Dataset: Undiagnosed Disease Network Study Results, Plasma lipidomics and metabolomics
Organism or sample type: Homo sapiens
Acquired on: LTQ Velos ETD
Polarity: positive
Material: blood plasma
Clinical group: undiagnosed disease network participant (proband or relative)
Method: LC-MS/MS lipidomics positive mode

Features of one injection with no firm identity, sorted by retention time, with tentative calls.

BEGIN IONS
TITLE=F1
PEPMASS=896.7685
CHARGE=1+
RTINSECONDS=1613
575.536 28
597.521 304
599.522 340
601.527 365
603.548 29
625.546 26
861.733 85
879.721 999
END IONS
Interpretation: Composition C57H102NO6+; not identified further.

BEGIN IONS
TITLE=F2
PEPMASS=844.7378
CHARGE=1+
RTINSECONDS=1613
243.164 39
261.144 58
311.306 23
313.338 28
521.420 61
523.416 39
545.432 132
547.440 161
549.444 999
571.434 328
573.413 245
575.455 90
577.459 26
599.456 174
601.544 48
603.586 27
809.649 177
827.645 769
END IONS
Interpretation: Ion formula probably C53H98NO6+. Much of the strong signal is not assigned to this ion.

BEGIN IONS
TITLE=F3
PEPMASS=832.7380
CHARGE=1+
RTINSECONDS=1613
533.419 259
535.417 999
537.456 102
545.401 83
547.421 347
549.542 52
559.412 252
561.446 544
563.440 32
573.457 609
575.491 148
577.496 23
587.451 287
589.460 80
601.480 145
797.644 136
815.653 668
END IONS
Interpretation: Ion formula probably C52H98NO6+. This scan alone may not settle the call. Much of the strong signal is not assigned to this ion.

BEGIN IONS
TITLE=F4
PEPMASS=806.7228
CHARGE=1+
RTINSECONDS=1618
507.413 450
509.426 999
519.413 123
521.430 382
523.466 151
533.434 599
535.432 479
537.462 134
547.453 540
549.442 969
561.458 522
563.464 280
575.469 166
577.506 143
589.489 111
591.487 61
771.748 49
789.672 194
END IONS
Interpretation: Ion formula probably C50H96NO6+. Much of the strong signal is not assigned to this ion.

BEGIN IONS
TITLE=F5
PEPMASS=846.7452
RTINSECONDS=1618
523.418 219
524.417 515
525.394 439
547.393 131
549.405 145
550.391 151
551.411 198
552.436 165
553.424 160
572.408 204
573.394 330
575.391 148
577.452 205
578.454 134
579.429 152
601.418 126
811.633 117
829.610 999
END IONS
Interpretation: Ion formula probably C53H98NO6+. What was isolated is the M+2 isotope of that ion.

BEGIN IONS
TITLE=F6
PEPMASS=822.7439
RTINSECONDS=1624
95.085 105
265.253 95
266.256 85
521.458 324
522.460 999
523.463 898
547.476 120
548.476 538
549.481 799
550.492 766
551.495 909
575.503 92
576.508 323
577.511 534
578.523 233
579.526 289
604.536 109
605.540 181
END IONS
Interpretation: Composition C51H98NO6+; not identified further. What was isolated is the M+2 isotope of that ion.

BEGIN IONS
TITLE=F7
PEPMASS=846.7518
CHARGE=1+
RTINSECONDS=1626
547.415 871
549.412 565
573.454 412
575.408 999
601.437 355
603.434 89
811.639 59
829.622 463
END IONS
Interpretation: Ion formula probably C53H100NO6+. This scan alone may not settle the call. Much of the strong signal is not assigned to this ion.

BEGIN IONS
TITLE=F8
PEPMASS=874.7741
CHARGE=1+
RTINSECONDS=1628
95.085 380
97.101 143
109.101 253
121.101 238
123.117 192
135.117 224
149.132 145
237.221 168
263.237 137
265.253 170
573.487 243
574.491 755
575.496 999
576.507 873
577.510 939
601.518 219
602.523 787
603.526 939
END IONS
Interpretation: Ion formula probably C55H102NO6+. What was isolated is the M+2 isotope of that ion.

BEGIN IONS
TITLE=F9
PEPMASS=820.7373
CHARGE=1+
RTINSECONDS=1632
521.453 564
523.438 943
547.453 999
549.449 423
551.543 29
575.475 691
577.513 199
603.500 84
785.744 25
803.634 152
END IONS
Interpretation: Ion formula probably C51H98NO6+. This scan alone may not settle the call. Much of the strong signal is not assigned to this ion.

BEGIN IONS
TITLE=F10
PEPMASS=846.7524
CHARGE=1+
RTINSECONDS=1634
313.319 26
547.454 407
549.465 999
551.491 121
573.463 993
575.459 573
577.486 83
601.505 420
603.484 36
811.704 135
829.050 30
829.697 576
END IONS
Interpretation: Ion formula probably C53H100NO6+. Much of the strong signal is not assigned to this ion.

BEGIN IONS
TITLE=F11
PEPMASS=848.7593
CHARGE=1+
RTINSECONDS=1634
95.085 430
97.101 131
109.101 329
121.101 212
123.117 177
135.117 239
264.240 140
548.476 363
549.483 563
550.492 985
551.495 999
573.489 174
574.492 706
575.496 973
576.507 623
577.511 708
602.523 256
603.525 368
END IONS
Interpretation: Composition C53H100NO6+; not identified further. What was isolated is the M+2 isotope of that ion.

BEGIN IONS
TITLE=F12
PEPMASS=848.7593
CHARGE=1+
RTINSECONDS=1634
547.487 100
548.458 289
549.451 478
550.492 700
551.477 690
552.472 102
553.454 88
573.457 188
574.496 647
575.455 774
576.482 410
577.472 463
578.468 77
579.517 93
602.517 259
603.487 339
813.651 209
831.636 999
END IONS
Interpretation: Ion formula probably C53H100NO6+. What was isolated is the M+2 isotope of that ion.

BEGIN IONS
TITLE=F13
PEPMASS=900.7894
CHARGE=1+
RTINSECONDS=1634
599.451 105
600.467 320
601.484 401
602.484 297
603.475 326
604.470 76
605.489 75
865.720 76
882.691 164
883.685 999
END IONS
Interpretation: Ion formula probably C57H104NO6+. What was isolated is the M+2 isotope of that ion.

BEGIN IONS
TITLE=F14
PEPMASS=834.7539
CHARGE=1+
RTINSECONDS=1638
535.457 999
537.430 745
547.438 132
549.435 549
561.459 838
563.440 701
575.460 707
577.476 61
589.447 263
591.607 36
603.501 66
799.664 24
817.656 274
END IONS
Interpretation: Ion formula probably C52H100NO6+. Much of the strong signal is not assigned to this ion.

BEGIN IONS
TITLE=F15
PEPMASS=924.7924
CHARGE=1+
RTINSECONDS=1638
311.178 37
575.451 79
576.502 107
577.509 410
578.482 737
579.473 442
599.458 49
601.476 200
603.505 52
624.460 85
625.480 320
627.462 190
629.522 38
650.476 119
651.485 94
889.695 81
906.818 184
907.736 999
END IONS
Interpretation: Composition C59H104NO6+; not identified further. What was isolated is the M+2 isotope of that ion.

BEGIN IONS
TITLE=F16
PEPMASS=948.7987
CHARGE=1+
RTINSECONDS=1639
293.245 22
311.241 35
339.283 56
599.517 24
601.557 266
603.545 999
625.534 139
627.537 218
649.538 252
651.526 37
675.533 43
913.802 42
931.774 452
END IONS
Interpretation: Ion formula probably C61H106NO6+. Likely class: Glycerolipids. This scan alone may not settle the call.
Assigned peaks: 601.557 C40H73O3+; 649.538 C40H73O6+; 675.533 C45H71O4+; 931.774 C61H103O6+ (NH3 lost)

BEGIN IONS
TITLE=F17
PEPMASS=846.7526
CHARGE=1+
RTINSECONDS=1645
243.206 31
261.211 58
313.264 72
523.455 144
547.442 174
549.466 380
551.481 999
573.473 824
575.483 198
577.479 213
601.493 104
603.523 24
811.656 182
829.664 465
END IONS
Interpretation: Composition C53H100NO6+; not identified further. Much of the strong signal is not assigned to this ion.

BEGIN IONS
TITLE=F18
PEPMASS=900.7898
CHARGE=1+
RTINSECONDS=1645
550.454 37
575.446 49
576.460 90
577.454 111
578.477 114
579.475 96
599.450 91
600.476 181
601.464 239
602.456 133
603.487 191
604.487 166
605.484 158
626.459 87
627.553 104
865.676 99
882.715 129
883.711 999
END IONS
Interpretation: Ion formula probably C57H104NO6+. What was isolated is the M+2 isotope of that ion.

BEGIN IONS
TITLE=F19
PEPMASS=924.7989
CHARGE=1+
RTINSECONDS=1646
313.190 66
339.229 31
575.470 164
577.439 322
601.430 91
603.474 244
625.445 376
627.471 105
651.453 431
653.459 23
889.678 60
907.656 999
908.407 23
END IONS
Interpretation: Ion formula probably C59H106NO6+. Much of the strong signal is not assigned to this ion.

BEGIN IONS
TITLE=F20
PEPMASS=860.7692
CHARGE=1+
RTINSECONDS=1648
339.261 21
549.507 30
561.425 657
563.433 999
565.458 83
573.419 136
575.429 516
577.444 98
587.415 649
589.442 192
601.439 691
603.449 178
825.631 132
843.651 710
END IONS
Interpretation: Ion formula probably C54H102NO6+. Much of the strong signal is not assigned to this ion.

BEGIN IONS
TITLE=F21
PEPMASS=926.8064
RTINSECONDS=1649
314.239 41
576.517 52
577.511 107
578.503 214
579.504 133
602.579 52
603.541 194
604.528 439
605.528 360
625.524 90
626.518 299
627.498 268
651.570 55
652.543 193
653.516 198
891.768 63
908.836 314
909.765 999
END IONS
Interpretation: Composition C59H106NO6+; not identified further. What was isolated is the M+2 isotope of that ion.

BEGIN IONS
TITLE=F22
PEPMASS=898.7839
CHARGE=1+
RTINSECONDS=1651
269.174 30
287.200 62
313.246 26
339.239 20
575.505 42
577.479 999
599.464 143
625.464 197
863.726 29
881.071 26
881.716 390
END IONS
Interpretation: Ion formula probably C57H104NO6+.

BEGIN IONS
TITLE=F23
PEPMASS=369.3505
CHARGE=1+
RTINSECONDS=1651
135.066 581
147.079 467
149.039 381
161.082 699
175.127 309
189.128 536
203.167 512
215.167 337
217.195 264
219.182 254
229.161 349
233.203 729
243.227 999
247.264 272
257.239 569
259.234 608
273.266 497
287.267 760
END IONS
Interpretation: Composition C27H45+; not identified further. This scan alone may not settle the call. Much of the strong signal is not assigned to this ion.

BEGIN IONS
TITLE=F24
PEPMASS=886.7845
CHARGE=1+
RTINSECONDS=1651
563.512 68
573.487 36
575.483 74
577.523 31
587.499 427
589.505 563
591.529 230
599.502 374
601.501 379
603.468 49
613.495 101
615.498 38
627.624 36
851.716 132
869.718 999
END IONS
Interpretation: Ion formula probably C56H104NO6+.

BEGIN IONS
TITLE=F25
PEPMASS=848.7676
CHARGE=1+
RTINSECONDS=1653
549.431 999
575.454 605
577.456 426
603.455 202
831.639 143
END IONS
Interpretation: Ion formula probably C53H102NO6+. This scan alone may not settle the call. Much of the strong signal is not assigned to this ion.
